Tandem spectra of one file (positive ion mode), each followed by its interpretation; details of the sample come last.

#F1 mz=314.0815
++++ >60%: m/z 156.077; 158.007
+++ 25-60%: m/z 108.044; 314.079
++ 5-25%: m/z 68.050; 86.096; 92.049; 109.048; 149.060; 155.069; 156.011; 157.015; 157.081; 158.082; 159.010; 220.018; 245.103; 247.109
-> Low-mass fragments fit 92.049 C6H6N+, 86.096 C5H12N+, 68.050 C4H6N+. Eluted at 3.1 min.

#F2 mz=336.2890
++++ >60%: m/z 336.289 [C21H38NO2+ precursor]
+++ 25-60%: m/z 91.054 [C7H7+]
++ 5-25%: m/z 58.066 [C3H8N+]; 70.065 [C4H8N+]; 86.096 [C5H12N+]; 95.085 [C7H11+]; 109.101 [C8H13+]; 120.081; 244.227 [C14H30NO2+ loss of C7H8]; 318.242
+ <5%: m/z 69.070 [C5H9+]; 72.081 [C4H10N+]; 81.070 [C6H9+]; 107.085 [C8H11+]; 121.101 [C9H13+]; 123.117 [C9H15+]; 135.117 [C10H15+]; 245.230
-> C21H38NO2+; most likely C21H38NO2 as [M]+. No structure assigned. A better scan would help confirm this. Eluted at 3.1 min.
Possible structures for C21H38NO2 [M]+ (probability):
- C[N+](C)(CCCCCCCCCCC(O)CO)Cc1ccccc1 (in silico) 0.16
- something else 0.84

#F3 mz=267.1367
++++ >60%: m/z 107.049 [C7H7O+ loss of C11H12O]
+++ 25-60%: m/z 133.065 [C9H9O+ loss of C9H10O]; 267.138 [C18H19O2+ precursor]
++ 5-25%: m/z 108.052; 121.065 [C8H9O+ loss of C10H10O]; 147.080 [C10H11O+ loss of C8H8O]; 159.080 [C11H11O+ loss of C7H8O]; 173.096 [C12H13O+ loss of C6H6O]; 225.073
+ <5%: m/z 105.033; 105.070; 134.068; 135.080 [C9H11O+ loss of C9H8O]; 136.062; 145.065; 160.084; 161.096; 234.078
-> C18H19O2+; most likely C18H18O2 as [M+H]+. No structure assigned. Eluted at 3.1 min.
Possible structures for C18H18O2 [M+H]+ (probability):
- 4b,5,6,10b,11,12-hexahydrochrysene-2,8-diol, Oc1ccc2c(c1)CCC1c3ccc(O)cc3CCC21 0.08
- Oc1ccc2c(c1)CCC1(C2)Cc2ccc(O)cc2C1 0.05
- Oc1ccc2c(c1)CC1(CC2)Cc2ccc(O)cc2C1 0.04
- something else 0.83

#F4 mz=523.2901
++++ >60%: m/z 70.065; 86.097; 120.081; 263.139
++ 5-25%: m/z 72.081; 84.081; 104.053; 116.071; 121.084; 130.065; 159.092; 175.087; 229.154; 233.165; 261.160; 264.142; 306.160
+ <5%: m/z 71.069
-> Low-mass fragments fit 130.065 C9H8N+, 116.071 C5H10NO2+, 86.097 C5H12N+, 84.081 C5H10N+, 72.081 C4H10N+, 70.065 C4H8N+. Possible markers: 86.097 (leucine or isoleucine immonium), 70.065 (proline immonium). Eluted at 3.1 min.

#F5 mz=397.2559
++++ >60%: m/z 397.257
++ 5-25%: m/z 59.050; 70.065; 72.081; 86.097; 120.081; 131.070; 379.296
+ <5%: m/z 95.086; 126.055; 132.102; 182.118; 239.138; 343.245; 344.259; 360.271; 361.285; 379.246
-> Neutral losses: H2O to 379.246. Low-mass fragments fit 95.086 C7H11+, 86.097 C5H12N+, 72.081 C4H10N+, 70.065 C4H8N+, 59.050 C3H7O+. Possible markers: 86.097 (leucine or isoleucine immonium), 70.065 (proline immonium). Eluted at 3.1 min.

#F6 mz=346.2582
++++ >60%: m/z 60.045 [C2H6NO+]
++ 5-25%: m/z 70.065 [C4H8N+]; 99.080 [C6H11O+]; 139.112 [C9H15O+]; 142.123 [C8H16NO+]; 155.107 [C9H15O2+ loss of C9H21NO3]; 160.133 [C8H18NO2+ loss of C10H18O3]; 173.117 [C9H17O3+ loss of C9H19NO2]; 196.133; 211.133; 215.082; 232.155 [C11H22NO4+ loss of C7H14O]; 346.259 [C18H36NO5+ precursor]
+ <5%: m/z 86.096 [C5H12N+]; 202.123; 214.144 [C11H20NO3+ loss of C7H16O2]; 275.199; 293.210
-> Best ion formula, uncertain: C18H36NO5+. A better scan would help confirm this. Eluted at 3.1 min.

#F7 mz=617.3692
++++ >60%: m/z 70.065 [C4H8N+]; 86.097 [C5H12N+]; 263.139 [C14H19N2O3+]
+++ 25-60%: m/z 197.128 [C10H17N2O2+]; 214.155 [C10H20N3O2+]; 242.150 [C11H20N3O3+]; 355.234 [C17H31N4O4+]
++ 5-25%: m/z 72.081 [C4H10N+]; 84.045 [C4H6NO+]; 120.081; 196.144 [C10H18N3O+]; 224.139 [C11H18N3O2+]; 225.123 [C11H17N2O3+]; 229.155 [C11H21N2O3+]; 264.142; 338.206; 356.237; 376.224
-> C31H49N6O7+; most likely C31H48N6O7 as [M+H]+. No structure assigned. A better scan would help confirm this. Eluted at 3.2 min.

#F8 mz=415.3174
++++ >60%: m/z 70.065 [C4H8N+]; 72.081 [C4H10N+]; 86.097 [C5H12N+]
+++ 25-60%: m/z 240.159 [C13H22NO3+ loss of C9H21NO2]; 257.186 [C13H25N2O3+ loss of C9H18O2]; 361.284 [C22H37N2O2+ loss of 3 H2O]; 397.305 [C22H41N2O4+ loss of H2O]; 415.318 [C22H43N2O5+ precursor]
++ 5-25%: m/z 55.055 [C4H7+]; 69.070 [C5H9+]; 81.070 [C6H9+]; 84.081 [C5H10N+]; 93.070 [C7H9+]; 95.086 [C7H11+]; 120.081; 239.175 [C13H23N2O2+ loss of C9H20O3]; 255.174; 379.297 [C22H39N2O3+ loss of 2 H2O]
-> C22H43N2O5+; most likely C22H42N2O5 as [M+H]+. No structure assigned. Eluted at 3.2 min.

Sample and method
Organism: Mus musculus
Mass spectrometer: Q Exactive
Run details: material: feces; method: C18 UHPLC, Q Exactive, positive mode; strain: C57BL/6N
Title: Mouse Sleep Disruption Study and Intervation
